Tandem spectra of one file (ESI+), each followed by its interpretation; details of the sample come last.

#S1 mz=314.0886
97.0233 : 23 | 121.0422 : 5 (C3H9N2OS+) | 136.0127 : 10 | 136.0579 : 100 | 137.0560 : 5 (C3H9N2O4+) | 149.0583 : 5 | 153.0298 : 7 (C6H5N2O3+) | 164.0569 : 14 (C6H6N5O+)
166.9702 : 5 | 180.0833 : 18 | 183.0753 : 5 (C8H11N2O3+) | 207.0022 : 5 | 268.1087 : 5
Interpretation: Ion C11H16N5O4S+, likely [M+H]+ of C11H15N5O4S; structure open. Confidence 0.79. Eluted at 0.4 min.
Possible structures for C11H15N5O4S [M+H]+ (probability): 5'-Deoxy-5'-(methylsulfinyl)adenosine, C[S+]([O-])CC1OC(n2cnc3c(N)ncnc32)C(O)C1O (30%); not listed (70%)

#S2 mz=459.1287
126.0391 : 3 | 134.0464 : 3 | 182.0008 : 6 (C6H4N3O2S+) | 182.0454 : 75 | 183.0510 : 8 | 184.0460 : 4 | 186.0962 : 2 | 208.0275 : 100
209.0258 : 13 | 210.0115 : 3 | 301.0767 : 3 | 318.1068 : 2 | 327.0521 : 6 | 327.0849 : 16 | 328.0928 : 3 | 423.1140 : 2
Interpretation: [M+H]+ of C16H22N6O8S, probably CSc1nc(NC(=O)NC(C(=O)O)C(C)O)c2ncn(C3OC(CO)C(O)C3O)c2n1. Confidence 0.73. Eluted at 2.8 min.
Possible structures for C16H22N6O8S [M+H]+ (probability): CSc1nc(NC(=O)NC(C(=O)O)C(C)O)c2ncn(C3OC(CO)C(O)C3O)c2n1 (73%); not listed (27%)

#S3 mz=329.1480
152.0586 : 52 | 153.0650 : 43 (C7H9N2O2+) | 168.0557 : 28 | 199.1178 : 16 | 209.0853 : 16 | 210.0892 : 100 (C14H12NO+) | 212.1031 : 16 | 215.0242 : 15
224.1047 : 52 | 227.1177 : 24 (C14H15N2O+) | 228.0956 : 21 | 229.0988 : 21 (C13H13N2O2+) | 233.0327 : 75 | 238.0863 : 34 (C15H12NO2+ (loss of C3H9NO2)) | 251.0479 : 37 | 252.1009 : 49 (C16H14NO2+ (loss of C2H7NO2))
253.0943 : 19 (C15H13N2O2+ (loss of C3H8O2)) | 255.1035 : 18 (C16H15O3+ (loss of C2H6N2O)) | 270.1103 : 16 (C16H16NO3+ (loss of C2H5NO)) | 280.0936 : 25 (C17H14NO3+ (loss of CH7NO)) | 327.0760 : 90 | 329.1486 : 22 (precursor)
Interpretation: Best ion formula, uncertain: C18H21N2O4+. A better scan would help confirm this. Confidence 0.86. Eluted at 2.9 min.

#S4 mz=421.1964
213.1017 : 9 (C13H18K+) | 214.1071 : 6 | 217.0994 : 5 | 218.0876 : 6 | 227.1184 : 22 (C14H20K+) | 228.0831 : 6 | 228.1133 : 6 | 231.0757 : 6 (C12H16KO2+)
241.0827 : 5 (C10H18KO4+) | 245.1254 : 6 | 255.1124 : 23 (C15H20KO+) | 259.1086 : 5 (C14H20KO2+) | 272.1220 : 11 | 273.1157 : 32 | 274.1126 : 8 | 274.1313 : 8
283.1067 : 5 | 301.1154 : 18 | 319.1294 : 11 (C16H24KO4+) | 347.1225 : 100 (C17H24KO5+ (loss of C4H10O)) | 348.1208 : 17 | 389.1673 : 8
Interpretation: Best ion formula, uncertain: C21H34KO6+. This ion alone may not settle the call. Confidence 0.62. Eluted at 3.4 min.

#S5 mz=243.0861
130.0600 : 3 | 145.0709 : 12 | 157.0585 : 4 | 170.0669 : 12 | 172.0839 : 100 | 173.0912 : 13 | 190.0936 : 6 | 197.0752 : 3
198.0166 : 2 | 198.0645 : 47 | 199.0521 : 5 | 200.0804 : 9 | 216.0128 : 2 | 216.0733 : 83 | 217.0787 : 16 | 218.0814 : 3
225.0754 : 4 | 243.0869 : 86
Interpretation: [M+H]+ of C12H10N4O2, probably lumichrome, Cc1cc2nc3[nH]c(=O)[nH]c(=O)c3nc2cc1C. Much of the strong signal is not assigned to this ion. Eluted at 3.4 min.

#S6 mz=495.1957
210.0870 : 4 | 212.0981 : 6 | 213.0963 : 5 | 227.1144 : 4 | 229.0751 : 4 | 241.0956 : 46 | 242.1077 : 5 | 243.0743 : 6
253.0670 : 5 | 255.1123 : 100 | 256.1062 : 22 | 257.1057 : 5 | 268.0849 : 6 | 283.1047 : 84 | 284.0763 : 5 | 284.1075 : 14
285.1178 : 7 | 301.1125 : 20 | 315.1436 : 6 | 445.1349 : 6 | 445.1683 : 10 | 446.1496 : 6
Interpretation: Tentative formulas, best first: C23H31N2O10+ (score 0.08, explains 97%). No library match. Eluted at 3.4 min.

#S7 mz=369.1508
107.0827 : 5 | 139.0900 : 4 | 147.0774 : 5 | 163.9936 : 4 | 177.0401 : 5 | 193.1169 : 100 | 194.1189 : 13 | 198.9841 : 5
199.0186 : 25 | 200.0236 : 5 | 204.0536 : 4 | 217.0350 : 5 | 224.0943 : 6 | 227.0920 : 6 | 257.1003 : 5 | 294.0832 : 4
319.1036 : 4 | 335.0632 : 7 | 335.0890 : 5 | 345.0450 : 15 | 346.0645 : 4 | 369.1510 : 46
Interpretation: Best ion formula, uncertain: C16H26NaO8+. Much of the strong signal is not assigned to this ion. Eluted at 3.4 min.

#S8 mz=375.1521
199.0789 : 19 | 199.1199 : 29 | 200.0951 : 14 | 213.1020 : 22 (C13H13N2O+) | 214.1093 : 12 | 226.1060 : 16 (C11H16NO4+) | 227.1095 : 31 | 228.0859 : 14 (C10H14NO5+)
241.0896 : 22 | 242.0877 : 14 | 253.0960 : 12 (C15H13N2O2+) | 255.1123 : 100 (C15H15N2O2+) | 256.0762 : 10 (C18H10NO+) | 256.1142 : 26 | 273.1209 : 61 | 274.1129 : 21
283.1027 : 62 | 284.1110 : 17 (C13H18NO6+ (loss of C6H5N)) | 287.1399 : 88 (C16H19N2O3+ (loss of C3H4O3)) | 288.1277 : 19 | 301.1051 : 18 (C17H17O5+ (loss of C2H6N2O)) | 315.1195 : 24 (C18H19O5+ (loss of CH4N2O))
Interpretation: Ion C19H23N2O6+, likely [M+H]+ of C19H22N2O6; structure open. A better scan would help confirm this. Confidence 0.80. Eluted at 3.6 min.

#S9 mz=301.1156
184.1040 : 6 | 185.1077 : 7 (C12H13N2+) | 197.0684 : 8 | 198.0755 : 19 (C9H12NO4+) | 199.0858 : 14 (C12H11N2O+) | 209.1021 : 7 | 210.0869 : 11 | 211.0821 : 15
212.0914 : 25 (C10H14NO4+ (loss of C6H3N)) | 213.0998 : 49 | 214.0912 : 7 | 225.0602 : 13 | 226.0718 : 61 | 227.0764 : 23 | 227.1173 : 21 (C14H15N2O+ (loss of C2H2O3)) | 229.0948 : 20 (C13H13N2O2+ (loss of C3H4O2))
240.0880 : 40 | 241.0944 : 100 | 242.0996 : 18 | 255.1096 : 21 | 256.1157 : 7 | 283.1058 : 9 (C16H15N2O3+ (loss of H2O))
Interpretation: Ion C16H17N2O4+, likely [M+H]+ of C16H16N2O4; structure open. Confidence 0.77. Eluted at 3.7 min.

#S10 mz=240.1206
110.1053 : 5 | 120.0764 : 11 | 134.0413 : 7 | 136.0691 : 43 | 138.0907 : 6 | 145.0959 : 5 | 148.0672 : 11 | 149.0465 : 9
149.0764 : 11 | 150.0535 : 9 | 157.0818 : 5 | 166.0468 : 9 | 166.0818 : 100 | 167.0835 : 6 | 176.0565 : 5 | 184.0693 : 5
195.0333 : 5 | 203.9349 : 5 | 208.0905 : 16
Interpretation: Composition C12H18NO4+; not identified further. A better scan would help confirm this. Much of the strong signal is not assigned to this ion. Eluted at 3.7 min.

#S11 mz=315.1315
172.0706 : 9 | 184.1026 : 10 | 198.0744 : 10 (C9H12NO4+) | 199.1186 : 25 | 200.1040 : 15 | 210.0877 : 13 | 211.0883 : 10 (C13H11N2O+) | 212.0932 : 31 (C10H14NO4+)
213.0960 : 16 | 226.0730 : 17 | 227.1163 : 100 (C14H15N2O+ (loss of C3H4O3)) | 228.1164 : 21 | 238.0854 : 10 (C15H12NO2+ (loss of C2H7NO2)) | 240.0858 : 18 | 241.0913 : 39 | 242.1008 : 8
243.1101 : 9 (C14H15N2O2+ (loss of C3H4O2)) | 255.1104 : 96 (C15H15N2O2+ (loss of C2H4O2)) | 256.0997 : 36 | 269.1252 : 17 | 283.1060 : 7 (C16H15N2O3+ (loss of CH4O)) | 287.1254 : 10
Interpretation: Ion C17H19N2O4+, likely [M+H]+ of C17H18N2O4; structure open. Confidence 0.85. Eluted at 3.9 min.

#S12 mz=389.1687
134.0574 : 14 | 199.0852 : 17 (C12H11N2O+) | 199.1236 : 21 (C13H15N2+) | 200.0974 : 13 | 213.0987 : 31 | 214.1026 : 12 | 227.1186 : 34 (C14H15N2O+) | 241.0938 : 25
255.1090 : 100 | 256.1132 : 27 | 259.1440 : 11 (C15H19N2O2+) | 273.1187 : 22 | 283.0740 : 27 | 283.1012 : 80 | 287.1368 : 85 (C16H19N2O3+) | 288.1150 : 13
288.1399 : 21 | 315.0866 : 13 (C17H15O6+ (loss of C3H10N2)) | 315.1252 : 25 (C18H19O5+ (loss of C2H6N2O)) | 327.0731 : 24 | 328.0613 : 11 | 329.1389 : 12 (C19H21O5+ (loss of CH4N2O))
Interpretation: Ion C20H25N2O6+, likely [M+H]+ of C20H24N2O6; structure open. A better scan would help confirm this. Confidence 0.84. Eluted at 4.0 min.

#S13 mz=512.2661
126.0175 : 75 (C5H4NO3+) | 159.1144 : 20 | 173.0899 : 19 | 175.1082 : 33 | 185.1288 : 18 | 189.1257 : 20 (C13H17O+) | 208.0628 : 62 (C7H14NO4S+) | 209.1297 : 23
227.1397 : 27 | 317.2232 : 27 (C24H29+) | 333.2224 : 48 | 335.2359 : 61 (C24H31O+) | 351.2304 : 69 (C24H31O2+) | 352.2330 : 22 | 353.2454 : 100 (C24H33O2+) | 371.2595 : 41
458.2406 : 18 | 460.2516 : 48 | 476.2452 : 61 (C26H38NO5S+ (loss of 2 H2O)) | 477.2534 : 23 | 478.2600 : 30 | 496.2652 : 30
Interpretation: Best ion formula, uncertain: C26H42NO7S+. Confidence 0.81. Eluted at 4.0 min.

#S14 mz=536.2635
147.9998 : 100 (C5H3NNaO3+) | 149.0004 : 6 | 149.9874 : 3 | 296.2494 : 6 | 335.2379 : 4 | 336.2346 : 6 | 373.2124 : 7 | 375.2256 : 10
393.2399 : 16 | 411.2401 : 18 | 480.2512 : 3 | 482.2411 : 5 | 484.2406 : 10 | 500.2384 : 13 | 501.2457 : 4 | 502.2397 : 7
502.2674 : 8 | 516.2250 : 5 | 518.2462 : 32 | 519.2587 : 12 | 520.2506 : 4 | 520.2797 : 6
Interpretation: Ion C26H43NNaO7S+, likely [M+Na]+ of C26H43NO7S; structure open. Confidence 0.78. Eluted at 4.1 min.
Possible structures for C26H43NO7S [M+Na]+ (probability): CC(CCC(=O)NCCS(=O)(=O)O)C1CCC2C3C(O)CC4CC(O)CCC4(C)C3CC(=O)C12C (22%); CC(CCC(=O)NCCS(=O)(=O)O)C1CCC23C4C(CC(O)C12C)C1(C)CCC(O)CC1CC43O (4%); not listed (74%)

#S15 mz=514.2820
126.0182 : 88 (C5H4NO3+) | 147.1124 : 22 | 147.9986 : 40 | 159.1136 : 28 | 185.1300 : 18 | 197.1262 : 19 | 199.1448 : 16 | 208.0625 : 71 (C7H14NO4S+)
209.1280 : 22 | 211.1460 : 37 (C16H19+) | 225.1598 : 17 | 227.1386 : 27 | 234.0785 : 25 (C9H16NO4S+) | 253.1539 : 32 | 317.2231 : 30 (C24H29+) | 335.2333 : 100 (C24H31O+)
337.2467 : 45 | 353.2428 : 25 | 460.2517 : 41 (C26H38NO4S+ (loss of 3 H2O)) | 461.2640 : 16 | 462.2594 : 40 | 478.2601 : 21 (C26H40NO5S+ (loss of 2 H2O))
Interpretation: Ion C26H44NO7S+, likely [M+H]+ of C26H43NO7S; structure open. Confidence 0.90. Eluted at 4.1 min.
Possible structures for C26H43NO7S [M+H]+ (probability): 7-oxo-taurodeoxycholate, CC(CCC(=O)NCCS(=O)(=O)O)C1CCC2C3C(=O)CC4CC(O)CCC4(C)C3CC(O)C12C (49%); CC(CCC(=O)NCCS(=O)(=O)O)C1CCC23C4C(CC(O)C12C)C1(C)CCC(O)CC1CC43O (3%); not listed (48%)

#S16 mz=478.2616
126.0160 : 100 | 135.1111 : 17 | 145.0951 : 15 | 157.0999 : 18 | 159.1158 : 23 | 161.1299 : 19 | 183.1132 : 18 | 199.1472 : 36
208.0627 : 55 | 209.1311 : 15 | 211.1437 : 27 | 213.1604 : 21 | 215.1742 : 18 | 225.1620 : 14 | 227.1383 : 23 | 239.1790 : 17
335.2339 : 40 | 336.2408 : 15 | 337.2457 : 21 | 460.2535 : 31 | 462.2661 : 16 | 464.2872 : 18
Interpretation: Best ion formula, uncertain: C26H40NO5S+. Eluted at 4.1 min.

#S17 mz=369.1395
105.0623 : 3 | 125.0040 : 2 | 153.0733 : 2 | 165.0841 : 4 | 199.0795 : 2 | 228.1022 : 4 | 240.1040 : 3 | 254.0618 : 2
255.0953 : 4 | 267.0665 : 4 | 310.1037 : 5 (C16H17NNaO4+ (loss of C2H5NO)) | 325.1252 : 3 | 327.0851 : 2 | 337.0050 : 2 | 337.0683 : 11 | 337.1121 : 100 (C17H18N2NaO4+ (loss of CH4O))
337.9899 : 2 | 338.1112 : 19 | 350.1913 : 2 | 357.0457 : 2 | 369.1447 : 5 (precursor)
Interpretation: Ion C18H22N2NaO5+, likely [M+Na]+ of C18H22N2O5; structure open. This ion alone may not settle the call. Confidence 0.88. Eluted at 4.1 min.

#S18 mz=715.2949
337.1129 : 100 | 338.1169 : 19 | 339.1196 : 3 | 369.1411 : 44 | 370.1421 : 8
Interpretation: Tentative formulas, best first: C37H47O14+ (score 0.22, explains 100%). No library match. Eluted at 4.1 min.

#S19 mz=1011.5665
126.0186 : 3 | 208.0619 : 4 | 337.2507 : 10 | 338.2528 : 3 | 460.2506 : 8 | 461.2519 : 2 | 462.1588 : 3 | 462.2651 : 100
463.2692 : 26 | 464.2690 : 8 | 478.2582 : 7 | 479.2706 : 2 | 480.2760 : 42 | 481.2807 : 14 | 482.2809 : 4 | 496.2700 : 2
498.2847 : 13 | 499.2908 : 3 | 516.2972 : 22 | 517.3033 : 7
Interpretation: Best ion formula, uncertain: C54H84NaO16+. This ion alone may not settle the call. Eluted at 4.2 min.

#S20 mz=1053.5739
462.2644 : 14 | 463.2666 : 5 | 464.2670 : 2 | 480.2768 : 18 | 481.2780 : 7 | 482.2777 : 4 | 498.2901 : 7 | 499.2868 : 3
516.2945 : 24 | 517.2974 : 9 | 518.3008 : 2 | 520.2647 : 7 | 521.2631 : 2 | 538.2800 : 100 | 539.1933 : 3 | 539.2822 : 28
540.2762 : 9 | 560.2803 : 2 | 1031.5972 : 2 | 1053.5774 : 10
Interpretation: Best ion formula, uncertain: C52H90N2NaO14S2+. Much of the strong signal is not assigned to this ion. Eluted at 4.3 min.

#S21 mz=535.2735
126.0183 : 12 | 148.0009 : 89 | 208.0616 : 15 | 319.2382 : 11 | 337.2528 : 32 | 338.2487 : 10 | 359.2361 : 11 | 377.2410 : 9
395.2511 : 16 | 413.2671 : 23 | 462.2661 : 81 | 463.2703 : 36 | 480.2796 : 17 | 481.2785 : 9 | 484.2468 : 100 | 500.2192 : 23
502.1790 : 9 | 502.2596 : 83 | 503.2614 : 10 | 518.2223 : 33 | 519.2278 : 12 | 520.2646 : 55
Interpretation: Best ion formula, uncertain: C27H44NaO7S+. This ion alone may not settle the call. Confidence 0.64. Eluted at 4.3 min.

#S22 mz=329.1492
152.0588 : 27 | 153.0664 : 26 (C7H9N2O2+) | 168.0556 : 10 | 199.0825 : 12 | 199.1222 : 18 (C13H15N2+) | 210.0913 : 32 (C14H12NO+) | 211.0780 : 10 | 212.0958 : 26
224.1042 : 18 | 225.1114 : 11 (C12H17O4+) | 227.1160 : 100 (C14H15N2O+) | 228.1176 : 31 | 233.0329 : 33 | 234.0347 : 12 | 240.0902 : 10 | 251.0360 : 17
255.1123 : 41 (C15H15N2O2+ (loss of C3H6O2)) | 256.1168 : 13 | 269.1296 : 25 (C16H17N2O2+ (loss of C2H4O2)) | 286.1296 : 21 | 301.1493 : 10 | 327.0781 : 47
Interpretation: Best ion formula, uncertain: C18H21N2O4+. Confidence 0.52. Eluted at 4.3 min.

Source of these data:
Source given for the study: animalia
MS platform: maXis
Preparation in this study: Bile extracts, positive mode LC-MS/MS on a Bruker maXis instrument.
Method: positive mode LC-MS/MS, maXis
Material: bile
Data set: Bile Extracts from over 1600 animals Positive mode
Keywords: Bile Acids, Animals, Bile Salts
Accession: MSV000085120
